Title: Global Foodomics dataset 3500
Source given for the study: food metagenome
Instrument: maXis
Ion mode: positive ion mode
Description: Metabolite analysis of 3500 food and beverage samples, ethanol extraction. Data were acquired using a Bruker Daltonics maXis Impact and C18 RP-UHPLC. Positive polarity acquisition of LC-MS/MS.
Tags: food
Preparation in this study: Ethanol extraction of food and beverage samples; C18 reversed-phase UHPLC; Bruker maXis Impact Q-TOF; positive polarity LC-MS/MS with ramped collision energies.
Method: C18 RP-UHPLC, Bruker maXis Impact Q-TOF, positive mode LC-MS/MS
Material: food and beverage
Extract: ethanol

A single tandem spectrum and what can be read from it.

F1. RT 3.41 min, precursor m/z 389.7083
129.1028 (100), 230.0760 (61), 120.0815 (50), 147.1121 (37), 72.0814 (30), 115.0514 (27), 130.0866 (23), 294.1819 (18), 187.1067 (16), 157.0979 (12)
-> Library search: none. No confident formula. By mass alone: 147.1121 C6H15N2O2+, 130.0866 C6H12NO2+, 129.1028 C6H13N2O+, 120.0815 C8H10N+, 72.0814 C4H10N+. Often a marker: 120.0815 (phenylalanine immonium); isomers are possible.
